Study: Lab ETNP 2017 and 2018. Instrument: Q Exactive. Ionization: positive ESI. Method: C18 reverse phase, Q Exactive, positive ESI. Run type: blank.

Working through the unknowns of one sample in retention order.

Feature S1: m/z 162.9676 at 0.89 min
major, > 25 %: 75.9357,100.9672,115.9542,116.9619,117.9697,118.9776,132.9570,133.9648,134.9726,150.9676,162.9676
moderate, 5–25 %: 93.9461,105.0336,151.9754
Likely inorganic or metal-containing ion.

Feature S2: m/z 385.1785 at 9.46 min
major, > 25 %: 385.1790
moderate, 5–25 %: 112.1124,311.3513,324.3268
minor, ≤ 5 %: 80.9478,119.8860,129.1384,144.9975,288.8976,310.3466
Fragments with one fitting formula: 129.1384 C7H17N2+, 112.1124 C7H14N+. No formula scored well. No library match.

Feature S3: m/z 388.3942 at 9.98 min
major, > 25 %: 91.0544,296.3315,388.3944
[M]+ of C27H50N; a weak lead is N-Benzyldimethylstearyl ammonium, CCCCCCCCCCCCCCCCCC[N+](C)(C)Cc1ccccc1 or something close to it.
Possible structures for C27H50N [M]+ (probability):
- N-Benzyldimethylstearyl ammonium, CCCCCCCCCCCCCCCCCC[N+](C)(C)Cc1ccccc1: 0.63
- benzyl-methyl-octyl-undecylazanium, CCCCCCCCCCC[N+](C)(CCCCCCCC)Cc1ccccc1: 0.04
- benzyl-dimethyl-(16-methylheptadecyl)azanium, CC(C)CCCCCCCCCCCCCCC[N+](C)(C)Cc1ccccc1: 0.04
- not listed: 0.29
Peak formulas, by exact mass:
- 388.3944 precursor
- 296.3315 C20H42N+ (loss of C7H8)
- 91.0544 C7H7+
